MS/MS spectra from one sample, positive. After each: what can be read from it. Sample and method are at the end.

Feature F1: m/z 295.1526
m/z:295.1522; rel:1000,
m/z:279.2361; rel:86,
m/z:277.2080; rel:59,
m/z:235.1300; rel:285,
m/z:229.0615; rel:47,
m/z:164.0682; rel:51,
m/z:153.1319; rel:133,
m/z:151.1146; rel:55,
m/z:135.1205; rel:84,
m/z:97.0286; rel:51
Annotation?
Tentative composition C14H24NaO5+. This scan alone may not settle the call. It comes off at 4.3 min.

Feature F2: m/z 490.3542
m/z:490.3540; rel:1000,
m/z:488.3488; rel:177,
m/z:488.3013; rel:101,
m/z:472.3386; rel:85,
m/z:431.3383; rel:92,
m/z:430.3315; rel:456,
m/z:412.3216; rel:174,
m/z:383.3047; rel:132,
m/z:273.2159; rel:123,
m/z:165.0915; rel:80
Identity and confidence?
Tentative composition C29H48NO5+. It comes off at 4.4 min.

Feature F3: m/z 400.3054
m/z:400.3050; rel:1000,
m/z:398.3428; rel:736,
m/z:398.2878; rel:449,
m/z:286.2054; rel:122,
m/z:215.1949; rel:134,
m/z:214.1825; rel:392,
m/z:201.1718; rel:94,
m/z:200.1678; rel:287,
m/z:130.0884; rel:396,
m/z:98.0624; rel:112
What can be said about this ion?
Tentative composition C22H42NO5+. This scan alone may not settle the call. Some main peaks are unassigned, so the spectrum may be mixed. It comes off at 4.4 min.

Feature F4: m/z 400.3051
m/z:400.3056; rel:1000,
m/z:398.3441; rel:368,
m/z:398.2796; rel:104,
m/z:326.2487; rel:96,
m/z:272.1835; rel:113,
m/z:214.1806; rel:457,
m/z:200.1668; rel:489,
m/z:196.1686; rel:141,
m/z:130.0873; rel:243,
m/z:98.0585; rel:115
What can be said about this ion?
Tentative composition C22H42NO5+. This scan alone may not settle the call. It comes off at 4.4 min.

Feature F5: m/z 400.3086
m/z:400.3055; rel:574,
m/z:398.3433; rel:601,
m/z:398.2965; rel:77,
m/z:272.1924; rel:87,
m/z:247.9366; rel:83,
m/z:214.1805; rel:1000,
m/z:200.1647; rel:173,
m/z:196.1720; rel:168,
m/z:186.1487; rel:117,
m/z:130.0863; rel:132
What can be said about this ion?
Tentative composition C22H42NO5+. This scan alone may not settle the call. It comes off at 4.5 min.
Peak formulas, by exact mass: 400.3055 = C22H42NO5+ (precursor) | 214.1805 = C12H24NO2+ | 200.1647 = C11H22NO2+ | 186.1487 = C10H20NO2+ | 130.0863 = C6H12NO2+

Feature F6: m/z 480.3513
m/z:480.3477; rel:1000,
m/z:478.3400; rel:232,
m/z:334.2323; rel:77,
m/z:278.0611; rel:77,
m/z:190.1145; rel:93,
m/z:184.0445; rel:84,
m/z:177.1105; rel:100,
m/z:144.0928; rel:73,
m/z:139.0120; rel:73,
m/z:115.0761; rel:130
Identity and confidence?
Low-mass fragments fit 115.0761 C6H11O2+. It comes off at 4.5 min.

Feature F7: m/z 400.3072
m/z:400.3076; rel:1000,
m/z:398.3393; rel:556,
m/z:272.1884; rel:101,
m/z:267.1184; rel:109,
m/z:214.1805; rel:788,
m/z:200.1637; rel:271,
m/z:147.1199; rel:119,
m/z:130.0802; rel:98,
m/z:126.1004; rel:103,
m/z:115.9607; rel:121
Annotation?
Tentative composition C22H42NO5+. It comes off at 4.5 min.

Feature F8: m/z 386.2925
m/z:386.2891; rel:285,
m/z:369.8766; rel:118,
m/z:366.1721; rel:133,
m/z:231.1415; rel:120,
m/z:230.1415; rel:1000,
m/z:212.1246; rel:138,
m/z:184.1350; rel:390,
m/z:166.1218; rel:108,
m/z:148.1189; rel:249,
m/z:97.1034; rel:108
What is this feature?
Not annotated. It comes off at 4.5 min.

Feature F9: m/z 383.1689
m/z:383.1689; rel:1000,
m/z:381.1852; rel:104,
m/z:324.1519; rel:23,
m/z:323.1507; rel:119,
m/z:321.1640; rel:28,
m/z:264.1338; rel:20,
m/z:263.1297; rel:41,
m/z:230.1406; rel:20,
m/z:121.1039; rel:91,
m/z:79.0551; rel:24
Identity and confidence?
Tentative composition C17H28NaO8+. This scan alone may not settle the call. It comes off at 4.6 min.

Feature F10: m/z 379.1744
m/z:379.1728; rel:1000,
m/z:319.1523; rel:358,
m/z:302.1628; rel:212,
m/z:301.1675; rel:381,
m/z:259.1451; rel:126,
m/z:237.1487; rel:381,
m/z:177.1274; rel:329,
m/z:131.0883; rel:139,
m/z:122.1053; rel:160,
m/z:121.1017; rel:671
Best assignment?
Low-mass fragments fit 121.1017 C9H13+. It comes off at 4.6 min.

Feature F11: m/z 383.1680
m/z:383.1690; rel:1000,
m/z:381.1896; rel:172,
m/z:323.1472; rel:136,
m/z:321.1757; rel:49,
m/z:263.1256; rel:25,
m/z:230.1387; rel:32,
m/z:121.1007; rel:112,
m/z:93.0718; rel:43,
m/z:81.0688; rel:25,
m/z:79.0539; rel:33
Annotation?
Tentative composition C17H28NaO8+. It comes off at 4.6 min.

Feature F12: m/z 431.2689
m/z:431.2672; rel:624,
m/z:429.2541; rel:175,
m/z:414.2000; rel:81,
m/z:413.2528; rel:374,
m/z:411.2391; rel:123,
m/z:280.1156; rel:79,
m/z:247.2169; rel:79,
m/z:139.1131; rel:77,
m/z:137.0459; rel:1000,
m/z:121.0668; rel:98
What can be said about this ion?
Low-mass fragments fit 139.1131 C9H15O+. It comes off at 4.6 min.

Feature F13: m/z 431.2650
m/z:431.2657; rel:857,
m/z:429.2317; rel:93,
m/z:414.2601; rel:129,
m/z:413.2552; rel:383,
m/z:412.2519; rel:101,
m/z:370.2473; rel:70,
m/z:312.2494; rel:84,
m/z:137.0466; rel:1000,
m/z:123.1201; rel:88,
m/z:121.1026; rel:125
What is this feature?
Losses from the precursor: H2O to 413.2552. Low-mass fragments fit 121.1026 C9H13+. It comes off at 4.6 min.

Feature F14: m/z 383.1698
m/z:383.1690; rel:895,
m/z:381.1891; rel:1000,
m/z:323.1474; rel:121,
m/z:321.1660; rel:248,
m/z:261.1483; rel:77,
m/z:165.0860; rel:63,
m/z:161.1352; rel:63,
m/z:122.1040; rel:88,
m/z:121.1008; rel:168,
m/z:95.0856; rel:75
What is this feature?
Tentative composition C17H28NaO8+. This scan alone may not settle the call. It comes off at 4.6 min.

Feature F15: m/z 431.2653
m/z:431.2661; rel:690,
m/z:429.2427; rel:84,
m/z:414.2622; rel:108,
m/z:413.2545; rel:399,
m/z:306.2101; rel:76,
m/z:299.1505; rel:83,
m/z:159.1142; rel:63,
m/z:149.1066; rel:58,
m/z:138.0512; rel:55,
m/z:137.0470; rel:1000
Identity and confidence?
Losses from the precursor: H2O to 413.2545. Candidate ion formulas, none certain: C23H35N4O4+, score 0.30. It comes off at 4.6 min.

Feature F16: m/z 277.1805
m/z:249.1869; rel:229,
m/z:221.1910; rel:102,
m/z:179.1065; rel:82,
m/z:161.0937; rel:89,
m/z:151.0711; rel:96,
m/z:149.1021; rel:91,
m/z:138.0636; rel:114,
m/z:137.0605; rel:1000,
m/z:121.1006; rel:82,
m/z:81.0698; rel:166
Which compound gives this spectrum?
Losses from the precursor: CO to 249.1869. Candidate ion formulas, none certain: C17H25O3+, score 0.89. If C17H25O3+: peaks explained: 249.1869 C16H25O2+, 221.1910 C15H25O+, 137.0605 C8H9O2+, 81.0698 C6H9+. It comes off at 4.7 min.

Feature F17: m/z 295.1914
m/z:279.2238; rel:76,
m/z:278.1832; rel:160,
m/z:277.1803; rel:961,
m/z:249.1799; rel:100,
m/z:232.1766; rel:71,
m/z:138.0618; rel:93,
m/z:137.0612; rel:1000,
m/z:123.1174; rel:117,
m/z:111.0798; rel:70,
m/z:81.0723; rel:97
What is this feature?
Tentative composition C17H27O4+. Another ion of the same compound would help confirm this. It comes off at 4.7 min.
Peak formulas, by exact mass: 277.1803 = C17H25O3+ (H2O lost) | 137.0612 = C8H9O2+ | 123.1174 = C9H15+

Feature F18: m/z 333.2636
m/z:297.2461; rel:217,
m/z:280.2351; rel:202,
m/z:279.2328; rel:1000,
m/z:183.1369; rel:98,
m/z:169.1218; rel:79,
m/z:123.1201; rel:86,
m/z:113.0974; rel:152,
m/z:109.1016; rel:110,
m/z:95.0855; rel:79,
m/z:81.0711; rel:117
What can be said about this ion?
Likely formula C18H36O5 ([M+H]+, ion C18H37O5+). This scan alone may not settle the call. It comes off at 4.8 min.
Peak formulas, by exact mass: 279.2328 = C18H31O2+ (3 H2O lost) | 113.0974 = C7H13O+ | 109.1016 = C8H13+ | 95.0855 = C7H11+ | 81.0711 = C6H9+

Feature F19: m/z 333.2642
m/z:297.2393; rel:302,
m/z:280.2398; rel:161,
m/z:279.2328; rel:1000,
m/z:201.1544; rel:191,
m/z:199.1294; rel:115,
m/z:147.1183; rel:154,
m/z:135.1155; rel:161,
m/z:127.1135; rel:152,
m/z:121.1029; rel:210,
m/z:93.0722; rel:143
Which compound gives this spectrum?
Likely formula C18H36O5 ([M+H]+, ion C18H37O5+). It comes off at 4.8 min.
Peak formulas, by exact mass: 279.2328 = C18H31O2+ (3 H2O lost) | 147.1183 = C11H15+

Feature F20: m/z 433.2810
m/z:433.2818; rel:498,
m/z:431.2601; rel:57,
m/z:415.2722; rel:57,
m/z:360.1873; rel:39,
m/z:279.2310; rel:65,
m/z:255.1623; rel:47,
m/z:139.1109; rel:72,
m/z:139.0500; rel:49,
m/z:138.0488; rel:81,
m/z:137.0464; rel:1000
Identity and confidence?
Candidate ion formulas, none certain: C23H37N4O4+, score 0.21. It comes off at 4.8 min.

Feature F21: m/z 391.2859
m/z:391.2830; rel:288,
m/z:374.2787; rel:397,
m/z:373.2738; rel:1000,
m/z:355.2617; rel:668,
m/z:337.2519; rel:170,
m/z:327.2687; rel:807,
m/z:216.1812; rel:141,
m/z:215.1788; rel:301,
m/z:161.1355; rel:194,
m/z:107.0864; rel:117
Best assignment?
The ion is C24H39O4+. This scan alone may not settle the call. It comes off at 4.8 min.
Peak formulas, by exact mass: 391.2830 = C24H39O4+ (precursor) | 373.2738 = C24H37O3+ (H2O lost) | 327.2687 = C23H35O+ (CH2O2 + H2O lost) | 107.0864 = C8H11+

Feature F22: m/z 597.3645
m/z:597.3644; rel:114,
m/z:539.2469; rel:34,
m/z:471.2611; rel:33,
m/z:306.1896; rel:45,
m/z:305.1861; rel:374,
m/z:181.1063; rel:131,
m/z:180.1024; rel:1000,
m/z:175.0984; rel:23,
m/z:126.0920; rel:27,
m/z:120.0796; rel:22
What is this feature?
Likely Stercobilinogen, CCC1C(=O)NC(Cc2[nH]c(Cc3[nH]c(CC4NC(=O)C(C)C4CC)c(C)c3CCC(=O)O)c(CCC(=O)O)c2C)C1C (C33H48N4O6, [M+H]+). It comes off at 4.8 min.
Possible structures for C33H48N4O6 [M+H]+ (probability): 0.70 Stercobilinogen, CCC1C(=O)NC(Cc2[nH]c(Cc3[nH]c(CC4NC(=O)C(C)C4CC)c(C)c3CCC(=O)O)c(CCC(=O)O)c2C)C1C | 0.30 other
Peak formulas, by exact mass: 597.3644 = C33H49N4O6+ (precursor) | 305.1861 = C17H25N2O3+ | 180.1024 = C10H14NO2+

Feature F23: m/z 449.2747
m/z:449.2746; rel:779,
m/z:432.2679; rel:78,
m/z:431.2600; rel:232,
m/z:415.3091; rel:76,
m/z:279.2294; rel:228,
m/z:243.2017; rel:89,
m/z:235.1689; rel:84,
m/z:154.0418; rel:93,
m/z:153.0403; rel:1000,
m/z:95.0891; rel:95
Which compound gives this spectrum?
Unknown. It comes off at 4.8 min.

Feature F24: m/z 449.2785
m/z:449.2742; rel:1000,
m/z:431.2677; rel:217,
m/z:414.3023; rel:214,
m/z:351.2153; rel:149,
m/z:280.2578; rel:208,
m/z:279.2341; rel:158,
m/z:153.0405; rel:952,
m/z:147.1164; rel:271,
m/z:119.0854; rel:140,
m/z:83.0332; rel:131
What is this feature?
Losses from the precursor: H2O to 431.2677. Low-mass fragments fit 119.0854 C9H11+. It comes off at 4.8 min.

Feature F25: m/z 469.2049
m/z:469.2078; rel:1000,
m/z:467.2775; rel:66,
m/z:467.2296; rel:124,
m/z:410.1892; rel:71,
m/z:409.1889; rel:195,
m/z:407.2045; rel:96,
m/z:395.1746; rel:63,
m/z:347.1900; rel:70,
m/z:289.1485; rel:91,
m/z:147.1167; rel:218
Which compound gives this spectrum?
Tentative composition C21H34NaO10+. It comes off at 4.8 min.

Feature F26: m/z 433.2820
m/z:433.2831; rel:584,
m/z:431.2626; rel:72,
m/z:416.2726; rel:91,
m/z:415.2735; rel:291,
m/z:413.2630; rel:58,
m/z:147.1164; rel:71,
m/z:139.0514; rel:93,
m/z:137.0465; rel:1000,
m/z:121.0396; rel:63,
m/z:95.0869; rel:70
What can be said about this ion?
Losses from the precursor: H2O to 415.2735. Candidate ion formulas, none certain: C23H37N4O4+, score 0.46. It comes off at 4.9 min.

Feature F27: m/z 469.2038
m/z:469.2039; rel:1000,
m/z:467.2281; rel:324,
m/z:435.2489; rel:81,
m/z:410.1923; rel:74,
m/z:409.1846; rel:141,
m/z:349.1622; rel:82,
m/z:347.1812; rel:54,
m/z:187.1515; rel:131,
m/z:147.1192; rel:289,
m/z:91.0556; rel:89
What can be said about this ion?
Tentative composition C21H34NaO10+. This scan alone may not settle the call. It comes off at 4.9 min.

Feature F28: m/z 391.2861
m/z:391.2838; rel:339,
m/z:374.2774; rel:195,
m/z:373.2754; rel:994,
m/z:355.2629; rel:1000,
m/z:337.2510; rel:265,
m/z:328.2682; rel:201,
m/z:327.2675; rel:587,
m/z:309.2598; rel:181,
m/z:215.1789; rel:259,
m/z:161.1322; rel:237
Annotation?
The ion is C24H39O4+. Class: Steroids and steroid derivatives. This scan alone may not settle the call. It comes off at 4.9 min.
Possible structures for C24H38O4 [M+H]+ (probability): 0.05 CC(CCC(=O)O)C1CCC2C3CC(=O)C4CC(O)CCC4(C)C3CCC12C | 0.04 12-Ketolithocholic acid, CC(CCC(=O)O)C1CCC2C3CCC4CC(O)CCC4(C)C3CC(=O)C12C | 0.04 3beta-Hydroxy-11-oxo-5beta-cholan-24-oic Acid, CC(CCC(=O)O)C1CCC2C3CCC4CC(O)CCC4(C)C3C(=O)CC12C | 0.04 1alpha-Hydroxy-3-oxo-5beta-cholan-24-oic Acid, CC(CCC(=O)O)C1CCC2C3CCC4CC(=O)CC(O)C4(C)C3CCC12C | 0.03 3a,7k-chenodeoxy-cholic-acid, CC(CCC(=O)O)C1CCC2C3C(=O)CC4CC(O)CCC4(C)C3CCC12C | 0.80 other
Peak formulas, by exact mass: 391.2838 = C24H39O4+ (precursor) | 373.2754 = C24H37O3+ (H2O lost) | 355.2629 = C24H35O2+ (2 H2O lost) | 309.2598 = C23H33+ (CH6O4 lost) | 161.1322 = C12H17+

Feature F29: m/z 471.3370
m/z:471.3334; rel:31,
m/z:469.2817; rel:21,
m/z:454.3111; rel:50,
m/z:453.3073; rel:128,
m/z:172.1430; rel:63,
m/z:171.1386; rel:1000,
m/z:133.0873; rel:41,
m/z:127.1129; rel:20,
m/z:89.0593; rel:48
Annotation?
Candidate ion formulas, none certain: C24H47N4O3S+, score 0.43. It comes off at 4.9 min.

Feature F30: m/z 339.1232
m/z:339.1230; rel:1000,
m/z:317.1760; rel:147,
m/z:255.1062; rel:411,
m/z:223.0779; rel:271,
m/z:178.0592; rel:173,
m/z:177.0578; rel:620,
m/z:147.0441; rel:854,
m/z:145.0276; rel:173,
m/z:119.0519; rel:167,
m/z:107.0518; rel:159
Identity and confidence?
The ion is C20H19O5+. This scan alone may not settle the call. It comes off at 5.0 min.

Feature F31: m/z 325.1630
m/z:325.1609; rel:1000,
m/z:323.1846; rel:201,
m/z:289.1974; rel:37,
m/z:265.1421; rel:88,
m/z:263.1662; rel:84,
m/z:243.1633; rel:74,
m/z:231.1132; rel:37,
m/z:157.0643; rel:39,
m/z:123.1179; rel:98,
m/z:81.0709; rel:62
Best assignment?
Losses from the precursor: C2H4O2 to 265.1421. Low-mass fragments fit 123.1179 C9H15+, 81.0709 C6H9+. It comes off at 5.0 min.

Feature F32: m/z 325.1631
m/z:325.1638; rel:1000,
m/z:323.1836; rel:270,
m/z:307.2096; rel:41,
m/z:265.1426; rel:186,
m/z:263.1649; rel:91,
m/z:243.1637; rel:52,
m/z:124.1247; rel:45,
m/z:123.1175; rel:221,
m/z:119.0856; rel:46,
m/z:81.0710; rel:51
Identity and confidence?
Tentative composition C15H26NaO6+. It comes off at 5.0 min.
Peak formulas, by exact mass: 325.1638 = C15H26NaO6+ (precursor) | 265.1426 = C13H22NaO4+ (C2H4O2 lost) | 123.1175 = C9H15+ | 119.0856 = C9H11+ | 81.0710 = C6H9+

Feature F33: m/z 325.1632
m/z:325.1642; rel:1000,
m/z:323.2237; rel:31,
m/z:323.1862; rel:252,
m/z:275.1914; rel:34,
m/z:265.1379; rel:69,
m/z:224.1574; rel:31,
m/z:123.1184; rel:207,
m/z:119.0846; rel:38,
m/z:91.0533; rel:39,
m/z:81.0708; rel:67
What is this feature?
Tentative composition C15H26NaO6+. This scan alone may not settle the call. It comes off at 5.0 min.

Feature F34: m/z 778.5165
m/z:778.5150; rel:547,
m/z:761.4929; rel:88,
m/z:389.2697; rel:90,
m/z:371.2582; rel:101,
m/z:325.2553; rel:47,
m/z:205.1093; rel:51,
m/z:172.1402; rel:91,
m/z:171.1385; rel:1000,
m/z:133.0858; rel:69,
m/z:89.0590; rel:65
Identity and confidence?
Tentatively CCCCCCCC(=O)OCCOCCOCCOCCOCCOCCOCCOCCOCCOCCOCCOCCOCCOCCO (C36H72O16, [M+NH4]+). It comes off at 5.0 min.
Possible structures for C36H72O16 [M+NH4]+ (probability): 0.67 CCCCCCCC(=O)OCCOCCOCCOCCOCCOCCOCCOCCOCCOCCOCCOCCOCCOCCO | 0.04 CCCCC(CC)C(=O)OCCOCCOCCOCCOCCOCCOCCOCCOCCOCCOCCOCCOCCOCCO | 0.29 other
Peak formulas, by exact mass: 778.5150 = C36H76NO16+ (precursor) | 761.4929 = C36H73O16+ (NH3 lost) | 389.2697 = C24H37O4+ | 371.2582 = C24H35O3+ | 325.2553 = C23H33O+ | 171.1385 = C10H19O2+ | 133.0858 = C6H13O3+

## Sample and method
Sample origin: Homo sapiens
Mass spectrometer: maXis
Study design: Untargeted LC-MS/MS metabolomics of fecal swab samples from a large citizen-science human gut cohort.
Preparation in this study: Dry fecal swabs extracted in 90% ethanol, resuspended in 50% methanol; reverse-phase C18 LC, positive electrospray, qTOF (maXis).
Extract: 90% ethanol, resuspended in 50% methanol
Material: feces
Clinical group: healthy
Study: AmericanGut3K dataset
